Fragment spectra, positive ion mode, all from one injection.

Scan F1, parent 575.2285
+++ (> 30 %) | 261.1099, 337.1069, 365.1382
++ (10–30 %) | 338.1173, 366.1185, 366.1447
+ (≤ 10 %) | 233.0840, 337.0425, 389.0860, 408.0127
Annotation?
Ion C31H36NaO9+, likely [M+Na]+ of C31H36O9; structure open. A better scan would help confirm this. Estimated probability 0.74. Elutes at 243 s.

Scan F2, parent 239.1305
+++ (> 30 %) | 163.0768 [C10H11O2+ (loss of C3H8O2)]
++ (10–30 %) | 105.0300, 112.0509, 164.0829, 233.0705
+ (≤ 10 %) | 115.9336, 117.0913 [C6H13O2+], 179.0016, 221.1505
What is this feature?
Ion C13H19O4+, likely [M+H]+ of C13H18O4; structure open. Class: Benzene and substituted derivatives. Estimated probability 0.85. Elutes at 243 s.
Structure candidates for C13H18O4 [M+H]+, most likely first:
0.17 3-(3-hydroxypropoxy)propyl benzoate, O=C(OCCCOCCCO)c1ccccc1
0.09 1-(2-hydroxypropoxy)propan-2-yl benzoate, CC(O)COCC(C)OC(=O)c1ccccc1
0.07 1-(1-hydroxypropan-2-yloxy)propan-2-yl benzoate, CC(CO)OCC(C)OC(=O)c1ccccc1
0.06 2-(2-hydroxypropoxy)propyl benzoate, CC(O)COC(C)COC(=O)c1ccccc1
0.61 none of these

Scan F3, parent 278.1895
+++ (> 30 %) | 278.1903 [C20H24N+ (precursor)]
++ (10–30 %) | 233.1324 [C18H17+ (loss of C2H7N)]
+ (≤ 10 %) | 91.0549 [C7H7+], 105.0671, 117.0686 [C9H9+], 179.0808, 191.0855 [C15H11+ (loss of C5H13N)], 205.1008 [C16H13+ (loss of C4H11N)], 218.1089, 234.1349
What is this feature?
Best ion formula, uncertain: C20H24N+. A better scan would help confirm this. Estimated probability 0.89. Elutes at 244 s.

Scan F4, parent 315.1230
+++ (> 30 %) | 149.0592 [C9H9O2+]
++ (10–30 %) | 105.0345 [C7H5O+], 150.0646
+ (≤ 10 %) | 148.9644, 151.0681, 190.1665, 257.2049, 277.0351, 299.0570
Annotation?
[M+H]+ of C18H18O5; best candidate, uncertain: Diethylene glycol dibenzoate, O=C(OCCOCCOC(=O)c1ccccc1)c1ccccc1. A better scan would help confirm this. Estimated probability 0.50. Elutes at 249 s.
Structure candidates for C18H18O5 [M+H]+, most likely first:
0.50 Diethylene glycol dibenzoate, O=C(OCCOCCOC(=O)c1ccccc1)c1ccccc1
0.50 none of these

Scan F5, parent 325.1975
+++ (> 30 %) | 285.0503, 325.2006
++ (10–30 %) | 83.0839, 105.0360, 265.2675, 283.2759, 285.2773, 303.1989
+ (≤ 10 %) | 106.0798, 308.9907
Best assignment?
Best ion formula, uncertain: C18H29O5+. A better scan would help confirm this. Elutes at 258 s.

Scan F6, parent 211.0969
+++ (> 30 %) | 149.0596 [C9H9O2+ (loss of C2H6O2)]
++ (10–30 %) | 105.0333 [C7H5O+ benzoyl], 149.0284, 211.1001
+ (≤ 10 %) | 99.0154, 119.0824, 150.0657, 162.0074, 164.1486, 189.9946
Best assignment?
Likely 2-(2-Hydroxyethoxy)ethyl benzoate, O=C(OCCOCCO)c1ccccc1 (C11H14O4, [M+H]+). Class: Benzene and substituted derivatives. A better scan would help confirm this. Estimated probability 0.77. Elutes at 259 s.
Structure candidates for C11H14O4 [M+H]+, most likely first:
0.77 2-(2-Hydroxyethoxy)ethyl benzoate, O=C(OCCOCCO)c1ccccc1
0.23 none of these

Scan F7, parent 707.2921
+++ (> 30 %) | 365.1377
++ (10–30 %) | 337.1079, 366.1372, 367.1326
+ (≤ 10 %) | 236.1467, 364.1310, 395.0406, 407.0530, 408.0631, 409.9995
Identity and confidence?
No confident formula. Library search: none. Elutes at 262 s.

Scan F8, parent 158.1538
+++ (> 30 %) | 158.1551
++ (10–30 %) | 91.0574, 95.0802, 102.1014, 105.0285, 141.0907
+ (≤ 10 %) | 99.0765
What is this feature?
Best ion formula, uncertain: C9H20NO+. A better scan would help confirm this. Elutes at 262 s.

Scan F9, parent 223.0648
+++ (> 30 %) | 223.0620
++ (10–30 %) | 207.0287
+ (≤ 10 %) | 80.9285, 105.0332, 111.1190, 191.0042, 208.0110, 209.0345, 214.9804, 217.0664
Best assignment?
Likely siloxane background ion. A better scan would help confirm this. Estimated probability 0.93. Elutes at 265 s.

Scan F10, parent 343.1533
+++ (> 30 %) | 163.0756 [C10H11O2+]
++ (10–30 %) | 105.0344 [C7H5O+ benzoyl], 164.0790
+ (≤ 10 %) | 164.0442, 250.9532, 321.2049
Annotation?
Likely Di(propylene glycol) dibenzoate, CC(COCC(C)OC(=O)c1ccccc1)OC(=O)c1ccccc1 (C20H22O5, [M+H]+). A better scan would help confirm this. Estimated probability 0.74. Elutes at 269 s.
Structure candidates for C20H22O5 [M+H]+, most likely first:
0.74 Di(propylene glycol) dibenzoate, CC(COCC(C)OC(=O)c1ccccc1)OC(=O)c1ccccc1
0.04 2-(2-benzoyloxypropoxy)propyl benzoate, CC(COC(=O)c1ccccc1)OCC(C)OC(=O)c1ccccc1
0.22 none of these

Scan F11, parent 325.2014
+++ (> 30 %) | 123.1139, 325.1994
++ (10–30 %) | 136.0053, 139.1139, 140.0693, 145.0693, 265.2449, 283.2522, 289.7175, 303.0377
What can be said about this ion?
Best ion formula, uncertain: C18H29O5+. A better scan would help confirm this. Some main peaks are unassigned, so the spectrum may be mixed. Elutes at 275 s.

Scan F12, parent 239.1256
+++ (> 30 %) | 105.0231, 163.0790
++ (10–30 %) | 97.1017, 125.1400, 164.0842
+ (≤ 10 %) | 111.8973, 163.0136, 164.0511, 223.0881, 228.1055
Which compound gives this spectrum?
Composition C13H19O4+; not identified further. A better scan would help confirm this. Some main peaks are unassigned, so the spectrum may be mixed. Elutes at 276 s.

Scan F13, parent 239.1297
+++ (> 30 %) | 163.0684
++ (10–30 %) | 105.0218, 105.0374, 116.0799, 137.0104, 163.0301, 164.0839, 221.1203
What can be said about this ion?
Best ion formula, uncertain: C13H19O4+. A better scan would help confirm this. Some main peaks are unassigned, so the spectrum may be mixed. Elutes at 277 s.

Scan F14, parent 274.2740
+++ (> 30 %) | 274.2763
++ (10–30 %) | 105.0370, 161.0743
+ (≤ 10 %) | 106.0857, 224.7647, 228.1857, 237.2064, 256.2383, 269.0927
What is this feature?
Best ion formula, uncertain: C16H36NO2+. Elutes at 283 s.

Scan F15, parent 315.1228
+++ (> 30 %) | 149.0589 [C9H9O2+]
++ (10–30 %) | 105.0324 [C7H5O+ benzoyl], 150.0651
+ (≤ 10 %) | 150.0368
Identity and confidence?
Likely Diethylene glycol dibenzoate, O=C(OCCOCCOC(=O)c1ccccc1)c1ccccc1 (C18H18O5, [M+H]+). Estimated probability 0.84. Elutes at 285 s.
Structure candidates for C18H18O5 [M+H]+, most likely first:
0.84 Diethylene glycol dibenzoate, O=C(OCCOCCOC(=O)c1ccccc1)c1ccccc1
0.16 none of these

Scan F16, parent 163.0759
+++ (> 30 %) | 105.0325 [C7H5O+ (loss of C3H6O)], 163.0761 [C10H11O2+ (precursor)]
+ (≤ 10 %) | 105.0109
Which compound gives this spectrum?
Composition C10H11O2+; not identified further. Estimated probability 0.99. Elutes at 287 s.
Structure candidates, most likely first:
0.23 Benzoylacetone, CC(=O)CC(=O)c1ccccc1 as [M+H]+
0.10 Allyl benzoate, C=CCOC(=O)c1ccccc1 as [M+H]+
0.09 3-hydroxypropyl benzoate, O=C(OCCCO)c1ccccc1 as [M+H-H2O]+
0.58 none of these

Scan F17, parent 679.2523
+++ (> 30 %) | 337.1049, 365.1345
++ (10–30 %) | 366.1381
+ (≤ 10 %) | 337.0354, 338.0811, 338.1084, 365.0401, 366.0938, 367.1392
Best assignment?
Formula candidates: C40H39O10+ (96% of fragment height). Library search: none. Elutes at 292 s.

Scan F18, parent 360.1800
+++ (> 30 %) | 163.0755 [C10H11O2+]
++ (10–30 %) | 105.0335 [C7H5O+], 164.0786
+ (≤ 10 %) | 105.0113, 152.9765, 164.0332, 165.0866, 217.0565, 221.1231, 233.0869
Which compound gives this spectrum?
[M+NH4]+ of C20H22O5; a weak lead is Di(propylene glycol) dibenzoate, CC(COCC(C)OC(=O)c1ccccc1)OC(=O)c1ccccc1 or something close to it. A better scan would help confirm this. Estimated probability 0.60. Elutes at 295 s.
Structure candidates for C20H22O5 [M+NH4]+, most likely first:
0.26 Di(propylene glycol) dibenzoate, CC(COCC(C)OC(=O)c1ccccc1)OC(=O)c1ccccc1
0.09 2-(2-benzoyloxypropoxy)propyl benzoate, CC(COC(=O)c1ccccc1)OCC(C)OC(=O)c1ccccc1
0.08 2-(1-benzoyloxypropan-2-yloxy)propyl benzoate, CC(COC(=O)c1ccccc1)OC(C)COC(=O)c1ccccc1
0.06 3-(3-benzoyloxypropoxy)propyl benzoate, O=C(OCCCOCCCOC(=O)c1ccccc1)c1ccccc1
0.51 none of these

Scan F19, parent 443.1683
+++ (> 30 %) | 215.0194 [C8H7O7+], 233.0817 [C13H13O4+]
++ (10–30 %) | 173.0878, 177.1377, 229.2663, 233.0096, 234.0446, 234.0846, 365.1366, 379.1639
Annotation?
Best ion formula, uncertain: C22H28NaO8+. A better scan would help confirm this. Estimated probability 0.71. Elutes at 296 s.

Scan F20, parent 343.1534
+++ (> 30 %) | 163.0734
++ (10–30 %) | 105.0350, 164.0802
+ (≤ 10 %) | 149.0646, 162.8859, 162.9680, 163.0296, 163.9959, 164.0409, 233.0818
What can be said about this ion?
Composition C20H23O5+; not identified further. A better scan would help confirm this. Some main peaks are unassigned, so the spectrum may be mixed. Elutes at 302 s.

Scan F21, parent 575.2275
+++ (> 30 %) | 261.1127, 337.1063, 365.1336 [C20H22NaO5+]
++ (10–30 %) | 338.1085, 366.1347
+ (≤ 10 %) | 233.0883, 261.0829, 262.1158, 337.0504 [C13H14NaO9+], 365.0471
Identity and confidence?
Ion C31H36NaO9+, likely [M+Na]+ of C31H36O9; structure open. Estimated probability 0.76. Elutes at 308 s.

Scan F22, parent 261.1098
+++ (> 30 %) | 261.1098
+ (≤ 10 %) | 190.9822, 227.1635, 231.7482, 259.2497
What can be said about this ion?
Best ion formula, uncertain: C13H18NaO4+. Another ion of the same compound would help confirm this. Elutes at 316 s.

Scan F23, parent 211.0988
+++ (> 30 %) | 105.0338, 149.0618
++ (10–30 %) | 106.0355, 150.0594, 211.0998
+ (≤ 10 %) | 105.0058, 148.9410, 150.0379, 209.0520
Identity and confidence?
Formula candidates: C8H19O4S+ (48% of fragment height). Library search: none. Elutes at 327 s.

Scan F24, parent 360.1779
+++ (> 30 %) | 163.0765 [C10H11O2+]
++ (10–30 %) | 105.0368, 164.0794
+ (≤ 10 %) | 105.0089, 163.0072, 163.0306, 163.1620, 333.2551, 339.2393
What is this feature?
Likely Di(propylene glycol) dibenzoate, CC(COCC(C)OC(=O)c1ccccc1)OC(=O)c1ccccc1 or a close isomer (C20H22O5, [M+NH4]+). Class: Benzene and substituted derivatives. A better scan would help confirm this. Estimated probability 0.79. Elutes at 328 s.
Structure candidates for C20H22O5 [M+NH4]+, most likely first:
0.46 Di(propylene glycol) dibenzoate, CC(COCC(C)OC(=O)c1ccccc1)OC(=O)c1ccccc1
0.19 2-(2-benzoyloxypropoxy)propyl benzoate, CC(COC(=O)c1ccccc1)OCC(C)OC(=O)c1ccccc1
0.09 2-(1-benzoyloxypropan-2-yloxy)propyl benzoate, CC(COC(=O)c1ccccc1)OC(C)COC(=O)c1ccccc1
0.08 3-(3-benzoyloxypropoxy)propyl benzoate, O=C(OCCCOCCCOC(=O)c1ccccc1)c1ccccc1
0.18 none of these

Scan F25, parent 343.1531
+++ (> 30 %) | 163.0749 [C10H11O2+]
++ (10–30 %) | 105.0341 [C7H5O+], 164.0778
+ (≤ 10 %) | 149.0506, 162.8972, 247.2161, 326.0186, 327.0154, 341.0558, 341.1133
What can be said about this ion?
Likely Di(propylene glycol) dibenzoate, CC(COCC(C)OC(=O)c1ccccc1)OC(=O)c1ccccc1 or a close isomer (C20H22O5, [M+H]+). A better scan would help confirm this. Estimated probability 0.70. Elutes at 336 s.
Structure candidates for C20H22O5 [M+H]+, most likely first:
0.45 Di(propylene glycol) dibenzoate, CC(COCC(C)OC(=O)c1ccccc1)OC(=O)c1ccccc1
0.11 2-(2-benzoyloxypropoxy)propyl benzoate, CC(COC(=O)c1ccccc1)OCC(C)OC(=O)c1ccccc1
0.05 3-(3-benzoyloxypropoxy)propyl benzoate, O=C(OCCCOCCCOC(=O)c1ccccc1)c1ccccc1
0.39 none of these

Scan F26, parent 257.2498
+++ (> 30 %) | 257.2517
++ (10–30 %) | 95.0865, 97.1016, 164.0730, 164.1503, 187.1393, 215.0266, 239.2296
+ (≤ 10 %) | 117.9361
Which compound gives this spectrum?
Small ions: 97.1016 C7H13+. No confident formula. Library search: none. Elutes at 340 s.

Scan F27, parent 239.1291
+++ (> 30 %) | 163.0763 [C10H11O2+ (loss of C3H8O2)]
++ (10–30 %) | 97.0676, 163.0223, 163.1284, 164.0765, 180.1411, 181.0467, 197.1184 [C11H17O3+ (loss of C2H2O)]
+ (≤ 10 %) | 105.0385, 123.0179
Best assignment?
Ion C13H19O4+, likely [M+H]+ of C13H18O4; structure open. Class: Benzene and substituted derivatives. A better scan would help confirm this. Estimated probability 0.92. Elutes at 343 s.
Structure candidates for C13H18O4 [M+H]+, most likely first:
0.30 1-(2-hydroxypropoxy)propan-2-yl benzoate, CC(O)COCC(C)OC(=O)c1ccccc1
0.11 3-(3-hydroxypropoxy)propyl benzoate, O=C(OCCCOCCCO)c1ccccc1
0.05 2-(2-hydroxypropoxy)propyl benzoate, CC(O)COC(C)COC(=O)c1ccccc1
0.05 1-(1-hydroxypropan-2-yloxy)propan-2-yl benzoate, CC(CO)OCC(C)OC(=O)c1ccccc1
0.03 2-(1-hydroxypropan-2-yloxy)propyl benzoate, CC(CO)OC(C)COC(=O)c1ccccc1
0.46 none of these

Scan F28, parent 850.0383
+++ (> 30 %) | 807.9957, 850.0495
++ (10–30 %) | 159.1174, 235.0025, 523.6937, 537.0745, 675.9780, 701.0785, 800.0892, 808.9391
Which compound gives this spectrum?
Mass differences fit C3H6 to 807.9957. Small ions: 159.1174 C12H15+. No confident formula. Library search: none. Elutes at 346 s.

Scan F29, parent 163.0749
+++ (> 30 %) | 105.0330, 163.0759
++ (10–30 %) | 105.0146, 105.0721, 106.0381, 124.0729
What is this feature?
Ion C10H11O2+, likely [M+H]+ of C10H10O2; structure open. Elutes at 354 s.

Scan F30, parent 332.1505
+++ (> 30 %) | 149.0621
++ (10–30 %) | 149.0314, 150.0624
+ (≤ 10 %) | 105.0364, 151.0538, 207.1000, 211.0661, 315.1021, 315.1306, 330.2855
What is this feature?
Composition C18H22NO5+; not identified further. A better scan would help confirm this. Some main peaks are unassigned, so the spectrum may be mixed. Elutes at 358 s.

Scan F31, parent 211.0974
+++ (> 30 %) | 105.0309, 149.0615 [C9H9O2+ (loss of C2H6O2)]
++ (10–30 %) | 150.0615
+ (≤ 10 %) | 111.1086, 123.0492, 134.0147, 149.0272, 168.9454, 197.0074, 211.0971 [C11H15O4+ (precursor)]
Best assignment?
Likely 2-(2-Hydroxyethoxy)ethyl benzoate, O=C(OCCOCCO)c1ccccc1 (C11H14O4, [M+H]+). Class: Benzene and substituted derivatives. A better scan would help confirm this. Estimated probability 0.75. Elutes at 360 s.
Structure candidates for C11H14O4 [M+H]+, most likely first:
0.75 2-(2-Hydroxyethoxy)ethyl benzoate, O=C(OCCOCCO)c1ccccc1
0.25 none of these

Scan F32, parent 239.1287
+++ (> 30 %) | 163.0749 [C10H11O2+ (loss of C3H8O2)]
++ (10–30 %) | 105.0376, 117.0959, 210.9020, 239.1259 [C13H19O4+ (precursor)]
+ (≤ 10 %) | 199.9928, 200.0988, 221.8555, 222.7524, 233.0595
Identity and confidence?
Ion C13H19O4+, likely [M+H]+ of C13H18O4; structure open. A better scan would help confirm this. Estimated probability 0.79. Elutes at 374 s.
Structure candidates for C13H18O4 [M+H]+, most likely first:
0.26 1-(2-hydroxypropoxy)propan-2-yl benzoate, CC(O)COCC(C)OC(=O)c1ccccc1
0.05 1-(1-hydroxypropan-2-yloxy)propan-2-yl benzoate, CC(CO)OCC(C)OC(=O)c1ccccc1
0.69 none of these

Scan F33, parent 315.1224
+++ (> 30 %) | 149.0600 [C9H9O2+]
++ (10–30 %) | 105.0337 [C7H5O+ benzoyl], 150.0663
+ (≤ 10 %) | 148.9940, 149.1503, 150.0030, 257.1785, 273.0574, 274.9996
What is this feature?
Likely Diethylene glycol dibenzoate, O=C(OCCOCCOC(=O)c1ccccc1)c1ccccc1 (C18H18O5, [M+H]+). Estimated probability 0.84. Elutes at 386 s.
Structure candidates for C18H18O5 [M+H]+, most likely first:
0.84 Diethylene glycol dibenzoate, O=C(OCCOCCOC(=O)c1ccccc1)c1ccccc1
0.16 none of these

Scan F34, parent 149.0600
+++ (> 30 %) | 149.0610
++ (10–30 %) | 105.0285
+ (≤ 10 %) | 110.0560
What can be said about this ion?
Composition C9H9O2+; not identified further. A better scan would help confirm this. Elutes at 386 s.

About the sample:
MS platform: maXis
Study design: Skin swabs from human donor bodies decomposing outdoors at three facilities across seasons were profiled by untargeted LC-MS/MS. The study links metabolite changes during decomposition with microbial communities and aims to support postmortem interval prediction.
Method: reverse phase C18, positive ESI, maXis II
Run type: blank
Dataset: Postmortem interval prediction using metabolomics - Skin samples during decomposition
